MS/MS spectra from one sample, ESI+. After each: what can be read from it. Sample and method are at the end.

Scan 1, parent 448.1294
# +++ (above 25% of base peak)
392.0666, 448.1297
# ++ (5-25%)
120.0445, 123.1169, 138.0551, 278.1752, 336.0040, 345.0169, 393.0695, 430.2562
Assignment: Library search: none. Formula candidates: C18H28NO8P2+, score 0.10. Precursor loses C4H8 to 392.0666. Low-mass fragments fit 138.0551 C7H8NO2+, 123.1169 C9H15+. Eluted at 328 s.

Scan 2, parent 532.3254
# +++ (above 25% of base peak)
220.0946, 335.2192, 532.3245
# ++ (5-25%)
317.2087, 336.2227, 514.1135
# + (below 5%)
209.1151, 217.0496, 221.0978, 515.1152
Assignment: Ion C28H47NNaO7+, likely [M+Na]+ of C28H47NO7; structure open. A better scan would help confirm this. Eluted at 321 s.
Fragment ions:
- 532.3245 = C28H47NNaO7+ (precursor)
- 335.2192 = C18H32NaO4+
- 317.2087 = C18H30NaO3+
- 220.0946 = C10H15NNaO3+
- 217.0496 = C12H9O4+
- 209.1151 = C10H18NaO3+

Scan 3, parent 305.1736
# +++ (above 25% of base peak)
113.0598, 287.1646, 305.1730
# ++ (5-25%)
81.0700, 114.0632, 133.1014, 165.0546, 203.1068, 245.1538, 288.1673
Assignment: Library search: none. Formula: undetermined. Precursor loses C2H4O2 to 245.1538. Low-mass fragments fit 133.1014 C10H13+, 113.0598 C6H9O2+, 81.0700 C6H9+. Eluted at 327 s.

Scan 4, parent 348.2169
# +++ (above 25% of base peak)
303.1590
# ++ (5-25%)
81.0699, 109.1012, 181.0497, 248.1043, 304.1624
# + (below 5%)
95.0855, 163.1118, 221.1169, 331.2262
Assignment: Best ion formula, uncertain: C20H30NO4+. Eluted at 333 s.
Fragment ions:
- 303.1590 = C18H23O4+ loss of C2H7N
- 221.1169 = C13H17O3+
- 181.0497 = C9H9O4+
- 163.1118 = C11H15O+
- 109.1012 = C8H13+
- 95.0855 = C7H11+
- 81.0699 = C6H9+

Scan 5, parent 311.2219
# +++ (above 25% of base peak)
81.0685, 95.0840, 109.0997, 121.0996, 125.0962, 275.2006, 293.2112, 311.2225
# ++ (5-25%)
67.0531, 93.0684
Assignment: Ion formula C18H31O4+; adduct and structure open. A better scan would help confirm this. Eluted at 326 s.
Fragment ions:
- 311.2225 = C18H31O4+ (precursor)
- 293.2112 = C18H29O3+ loss of H2O
- 275.2006 = C18H27O2+ loss of 2 H2O
- 125.0962 = C8H13O+

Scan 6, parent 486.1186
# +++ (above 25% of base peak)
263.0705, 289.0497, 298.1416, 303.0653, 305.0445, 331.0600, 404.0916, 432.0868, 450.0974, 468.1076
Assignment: Ion C27H20NO8+, likely [M+H]+ of C27H19NO8; structure open. Eluted at 329 s.
Fragment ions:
- 468.1076 = C27H18NO7+ loss of H2O
- 450.0974 = C27H16NO6+ loss of 2 H2O
- 432.0868 = C27H14NO5+ loss of 3 H2O
- 404.0916 = C26H14NO4+ loss of CH6O4
- 331.0600 = C20H11O5+
- 303.0653 = C19H11O4+
- 263.0705 = C17H11O3+

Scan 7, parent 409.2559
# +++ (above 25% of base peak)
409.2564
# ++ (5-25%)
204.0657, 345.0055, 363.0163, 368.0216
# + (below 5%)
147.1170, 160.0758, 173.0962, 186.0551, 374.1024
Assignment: Best ion formula, uncertain: C21H38NaO6+. A better scan would help confirm this. Eluted at 324 s.

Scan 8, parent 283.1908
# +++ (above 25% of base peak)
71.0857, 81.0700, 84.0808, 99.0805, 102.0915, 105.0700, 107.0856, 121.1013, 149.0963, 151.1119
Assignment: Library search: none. Formula: undetermined. Low-mass fragments fit 151.1119 C10H15O+, 149.0963 C10H13O+, 107.0856 C8H11+, 105.0700 C8H9+, 102.0915 C5H12NO+, 99.0805 C6H11O+, 84.0808 C5H10N+, 81.0700 C6H9+, 71.0857 C5H11+. Commonly read as 84.0808 (lysine or pipecolate immonium), though other structures fit. Eluted at 324 s.

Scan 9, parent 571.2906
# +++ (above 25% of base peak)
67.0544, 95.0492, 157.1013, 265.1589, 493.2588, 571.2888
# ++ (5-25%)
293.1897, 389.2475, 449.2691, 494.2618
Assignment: Best ion formula, uncertain: C32H43O9+. Eluted at 336 s.
Fragment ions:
- 571.2888 = C32H43O9+ (precursor)
- 493.2588 = C30H37O6+ loss of C2H6O3
- 449.2691 = C29H37O4+
- 389.2475 = C27H33O2+
- 293.1897 = C21H25O+
- 265.1589 = C19H21O+
- 157.1013 = C12H13+
- 95.0492 = C6H7O+
- 67.0544 = C5H7+

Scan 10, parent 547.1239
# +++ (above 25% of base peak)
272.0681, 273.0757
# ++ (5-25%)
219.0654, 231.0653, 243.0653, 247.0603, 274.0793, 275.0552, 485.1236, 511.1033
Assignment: Ion C29H23O11+, likely [M+H]+ of C29H22O11; structure open. Eluted at 323 s.
Fragment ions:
- 511.1033 = C29H19O9+ loss of 2 H2O
- 485.1236 = C28H21O8+ loss of CH2O3
- 275.0552 = C14H11O6+
- 273.0757 = C15H13O5+
- 272.0681 = C15H12O5+•
- 247.0603 = C13H11O5+
- 243.0653 = C14H11O4+
- 231.0653 = C13H11O4+
- 219.0654 = C12H11O4+

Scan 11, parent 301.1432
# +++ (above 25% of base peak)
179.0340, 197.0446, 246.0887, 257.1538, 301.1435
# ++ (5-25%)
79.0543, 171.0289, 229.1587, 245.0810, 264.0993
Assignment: Best ion formula, uncertain: C18H21O4+. Eluted at 338 s.
Fragment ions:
- 301.1435 = C18H21O4+ (precursor)
- 257.1538 = C17H21O2+ loss of CO2
- 246.0887 = C14H14O4+•
- 245.0810 = C14H13O4+ loss of C4H8
- 229.1587 = C16H21O+ loss of C2O3
- 179.0340 = C9H7O4+
- 79.0543 = C6H7+

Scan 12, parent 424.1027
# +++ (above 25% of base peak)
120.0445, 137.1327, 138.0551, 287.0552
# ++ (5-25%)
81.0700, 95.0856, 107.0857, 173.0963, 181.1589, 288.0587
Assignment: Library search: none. Formula candidates: C14H22N3O10S+, score 0.51. Top candidate: [M+H]+ of C14H21N3O10S. Under C14H22N3O10S+: assigned ions: 287.0552 C7H15N2O8S+, 181.1589 C12H21O+, 173.0963 C12H13O+, 138.0551 C7H8NO2+, 137.1327 C10H17+, 120.0445 C7H6NO+, 107.0857 C8H11+, 95.0856 C7H11+, 81.0700 C6H9+. Eluted at 326 s.

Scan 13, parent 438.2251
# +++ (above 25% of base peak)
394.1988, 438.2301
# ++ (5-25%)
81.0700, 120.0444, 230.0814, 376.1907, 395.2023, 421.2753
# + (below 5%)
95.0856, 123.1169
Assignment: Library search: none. Formula: undetermined. Low-mass fragments fit 123.1169 C9H15+, 95.0856 C7H11+, 81.0700 C6H9+. Eluted at 329 s.

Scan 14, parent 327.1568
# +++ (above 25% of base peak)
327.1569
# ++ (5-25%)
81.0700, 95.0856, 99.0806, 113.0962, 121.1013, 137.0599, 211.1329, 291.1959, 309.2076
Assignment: Best ion formula, uncertain: C18H24NaO4+. Eluted at 319 s.
Fragment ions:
- 327.1569 = C18H24NaO4+ (precursor)
- 211.1329 = C12H19O3+
- 137.0599 = C8H9O2+
- 113.0962 = C7H13O+
- 99.0806 = C6H11O+
- 95.0856 = C7H11+
- 81.0700 = C6H9+
Chance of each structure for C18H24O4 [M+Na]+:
- 0.06 COc1cc(C(=O)OC2CC3CCC2(C)C3(C)C)ccc1O
- 0.05 CCC(C1CCc2cc(OC)ccc2C1=O)C(C)(C)C(=O)O
- 0.04 COc1cc(C(=O)OC2CC3CC2(C)CC3(C)C)ccc1O
- 0.03 COc1ccc(C(=O)OC2CC3CCC2(C)C3(C)C)cc1O
- 0.82 none of these

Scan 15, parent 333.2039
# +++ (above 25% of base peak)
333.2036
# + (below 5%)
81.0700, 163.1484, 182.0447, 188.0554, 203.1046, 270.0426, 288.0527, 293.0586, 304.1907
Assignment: Ion formula C18H30NaO4+; adduct and structure open. A better scan would help confirm this. Eluted at 335 s.

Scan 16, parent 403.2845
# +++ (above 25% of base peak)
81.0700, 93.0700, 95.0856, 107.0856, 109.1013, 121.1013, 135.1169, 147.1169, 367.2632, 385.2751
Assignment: [M+H]+ of C25H38O4; best candidate, uncertain: terpestacin, CC1=CCC2(C)C(=O)C(O)=C(C(C)CO)C2CC=C(C)C(O)CCC(C)=CCC1. Eluted at 334 s.
Fragment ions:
- 385.2751 = C25H37O3+ loss of H2O
- 367.2632 = C25H35O2+ loss of 2 H2O
- 147.1169 = C11H15+
- 135.1169 = C10H15+
- 109.1013 = C8H13+
- 107.0856 = C8H11+
- 95.0856 = C7H11+
- 93.0700 = C7H9+
- 81.0700 = C6H9+
Chance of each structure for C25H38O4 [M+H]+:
- 0.51 terpestacin, CC1=CCC2(C)C(=O)C(O)=C(C(C)CO)C2CC=C(C)C(O)CCC(C)=CCC1
- 0.49 none of these

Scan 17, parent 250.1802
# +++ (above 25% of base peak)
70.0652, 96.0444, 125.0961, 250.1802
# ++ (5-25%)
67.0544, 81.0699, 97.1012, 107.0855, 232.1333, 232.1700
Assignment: [M+H]+ of C15H23NO2; best candidate, uncertain: 1-(2,3-dihydro-1H-pyrrol-1-yl)-2-methyldec-8-ene-1,3-dione, CC=CCCCCC(=O)C(C)C(=O)N1C=CCC1. Class: Organooxygen compounds. Eluted at 339 s.
Fragment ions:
- 250.1802 = C15H24NO2+ (precursor)
- 232.1700 = C15H22NO+ loss of H2O
- 125.0961 = C8H13O+
- 107.0855 = C8H11+
- 97.1012 = C7H13+
- 96.0444 = C5H6NO+
- 81.0699 = C6H9+
- 70.0652 = C4H8N+
- 67.0544 = C5H7+
Chance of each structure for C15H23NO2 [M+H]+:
- 0.51 1-(2,3-dihydro-1H-pyrrol-1-yl)-2-methyldec-8-ene-1,3-dione, CC=CCCCCC(=O)C(C)C(=O)N1C=CCC1
- 0.49 none of these

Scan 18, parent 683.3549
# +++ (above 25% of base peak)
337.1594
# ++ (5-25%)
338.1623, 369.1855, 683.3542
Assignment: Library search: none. Formula: undetermined. Eluted at 331 s.

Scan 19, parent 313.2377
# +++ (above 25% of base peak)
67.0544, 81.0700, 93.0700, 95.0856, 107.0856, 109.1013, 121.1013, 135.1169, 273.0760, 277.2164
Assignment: Ion formula C18H33O4+; adduct and structure open. Eluted at 326 s.
Fragment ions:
- 277.2164 = C18H29O2+ loss of 2 H2O
- 135.1169 = C10H15+
- 109.1013 = C8H13+
- 107.0856 = C8H11+
- 95.0856 = C7H11+
- 93.0700 = C7H9+
- 81.0700 = C6H9+
- 67.0544 = C5H7+

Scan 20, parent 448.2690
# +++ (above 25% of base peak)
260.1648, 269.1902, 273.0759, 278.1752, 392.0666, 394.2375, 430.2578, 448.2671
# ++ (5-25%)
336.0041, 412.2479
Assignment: Best ion formula, uncertain: C25H38NO6+. A better scan would help confirm this. Eluted at 323 s.
Fragment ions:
- 448.2671 = C25H38NO6+ (precursor)
- 430.2578 = C25H36NO5+ loss of H2O
- 412.2479 = C25H34NO4+ loss of 2 H2O
- 394.2375 = C25H32NO3+ loss of 3 H2O
- 278.1752 = C16H24NO3+
- 269.1902 = C19H25O+
- 260.1648 = C16H22NO2+

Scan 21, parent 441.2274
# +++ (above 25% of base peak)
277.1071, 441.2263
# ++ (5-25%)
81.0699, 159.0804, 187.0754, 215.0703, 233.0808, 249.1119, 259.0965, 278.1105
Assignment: Ion C26H33O6+, likely [M+H]+ of C26H32O6; structure open. Eluted at 338 s.
Fragment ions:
- 441.2263 = C26H33O6+ (precursor)
- 277.1071 = C15H17O5+
- 259.0965 = C15H15O4+
- 249.1119 = C14H17O4+
- 233.0808 = C13H13O4+
- 215.0703 = C13H11O3+
- 187.0754 = C12H11O2+
- 159.0804 = C11H11O+
- 81.0699 = C6H9+

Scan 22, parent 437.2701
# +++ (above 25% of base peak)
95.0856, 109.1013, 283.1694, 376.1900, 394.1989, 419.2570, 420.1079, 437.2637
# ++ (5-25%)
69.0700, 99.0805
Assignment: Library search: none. Formula: undetermined. Low-mass fragments fit 109.1013 C8H13+, 99.0805 C6H11O+, 95.0856 C7H11+, 69.0700 C5H9+. Eluted at 321 s.

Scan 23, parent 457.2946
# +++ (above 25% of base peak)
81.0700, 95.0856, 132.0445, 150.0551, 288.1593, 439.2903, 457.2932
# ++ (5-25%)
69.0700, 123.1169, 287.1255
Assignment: Ion formula C28H41O5+; adduct and structure open. A better scan would help confirm this. Eluted at 331 s.
Fragment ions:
- 457.2932 = C28H41O5+ (precursor)
- 123.1169 = C9H15+
- 95.0856 = C7H11+
- 81.0700 = C6H9+
- 69.0700 = C5H9+
Chance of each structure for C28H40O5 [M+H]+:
- 0.07 C=C1CCC2CC3=C(OC2(C)CC=CC(C)(C)CC1O)C(C)(C)C(=O)C(C(=O)C(C)C)=C3O
- 0.05 C=C(C)C1CC(O)C2(C)CCC3CC4=C(OC3(C)CC12)C(C)(C)C(=O)C(C(=O)C(C)C)=C4O
- 0.88 none of these

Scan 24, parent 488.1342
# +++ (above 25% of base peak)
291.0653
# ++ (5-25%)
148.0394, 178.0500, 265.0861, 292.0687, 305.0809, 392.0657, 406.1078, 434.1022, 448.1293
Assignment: Best ion formula, uncertain: C27H22NO8+. A better scan would help confirm this. Eluted at 327 s.
Fragment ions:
- 434.1022 = C27H16NO5+ loss of 3 H2O
- 406.1078 = C26H16NO4+ loss of CH6O4
- 305.0809 = C19H13O4+
- 291.0653 = C18H11O4+
- 265.0861 = C17H13O3+
- 178.0500 = C9H8NO3+
- 148.0394 = C8H6NO2+

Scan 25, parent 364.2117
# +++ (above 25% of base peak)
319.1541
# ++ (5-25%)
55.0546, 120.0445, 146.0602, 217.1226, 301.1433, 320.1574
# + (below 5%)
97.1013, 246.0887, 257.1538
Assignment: Best ion formula, uncertain: C20H30NO5+. Eluted at 336 s.
Fragment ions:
- 319.1541 = C18H23O5+ loss of C2H7N
- 301.1433 = C18H21O4+ loss of C2H9NO
- 257.1538 = C17H21O2+
- 217.1226 = C14H17O2+
- 97.1013 = C7H13+
- 55.0546 = C4H7+

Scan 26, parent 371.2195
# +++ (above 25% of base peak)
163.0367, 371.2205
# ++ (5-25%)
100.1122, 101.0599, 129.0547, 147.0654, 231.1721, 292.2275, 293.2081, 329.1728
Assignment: Ion C21H32NaO4+, likely [M+Na]+ of C21H32O4; structure open. A better scan would help confirm this. Eluted at 333 s.
Fragment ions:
- 371.2205 = C21H32NaO4+ (precursor)
- 329.1728 = C18H26NaO4+ loss of C3H6
- 231.1721 = C14H24NaO+
- 163.0367 = C7H8NaO3+
- 147.0654 = C6H11O4+
- 129.0547 = C6H9O3+
- 101.0599 = C5H9O2+

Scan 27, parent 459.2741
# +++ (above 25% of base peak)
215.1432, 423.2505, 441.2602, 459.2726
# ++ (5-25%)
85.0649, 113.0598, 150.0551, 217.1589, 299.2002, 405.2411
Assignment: Ion formula C27H39O6+; adduct and structure open. Eluted at 324 s.
Fragment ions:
- 459.2726 = C27H39O6+ (precursor)
- 299.2002 = C20H27O2+
- 217.1589 = C15H21O+
- 215.1432 = C15H19O+
- 113.0598 = C6H9O2+
- 85.0649 = C5H9O+

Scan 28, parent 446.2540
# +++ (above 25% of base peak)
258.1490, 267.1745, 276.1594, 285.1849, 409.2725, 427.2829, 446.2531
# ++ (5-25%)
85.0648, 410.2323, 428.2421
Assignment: Best ion formula, uncertain: C25H36NO6+. Eluted at 330 s.
Fragment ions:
- 446.2531 = C25H36NO6+ (precursor)
- 428.2421 = C25H34NO5+ loss of H2O
- 410.2323 = C25H32NO4+ loss of 2 H2O
- 285.1849 = C19H25O2+
- 276.1594 = C16H22NO3+
- 267.1745 = C19H23O+
- 258.1490 = C16H20NO2+
- 85.0648 = C5H9O+

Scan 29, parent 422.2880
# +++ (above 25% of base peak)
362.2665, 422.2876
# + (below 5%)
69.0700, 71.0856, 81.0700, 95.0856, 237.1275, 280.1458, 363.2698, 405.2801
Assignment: Ion C22H41NNaO5+, likely [M+Na]+ of C22H41NO5; structure open. Eluted at 335 s.
Fragment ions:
- 422.2876 = C22H41NNaO5+ (precursor)
- 362.2665 = C20H37NNaO3+ loss of C2H4O2
- 95.0856 = C7H11+
- 81.0700 = C6H9+
- 71.0856 = C5H11+
- 69.0700 = C5H9+

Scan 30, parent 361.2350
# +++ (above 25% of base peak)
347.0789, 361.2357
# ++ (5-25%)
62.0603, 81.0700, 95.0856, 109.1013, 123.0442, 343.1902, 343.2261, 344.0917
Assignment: Best ion formula, uncertain: C20H34NaO4+. Eluted at 330 s.

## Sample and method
Sample origin: Alternaria
Acquired on: Q Exactive
Method: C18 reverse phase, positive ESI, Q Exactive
Extract: ethyl acetate
Time: 3 weeks
Material: fungal culture extract
Data set: Chemical and Genetic Fungal Diversity
Tags: LCMS, ALTERNARIA
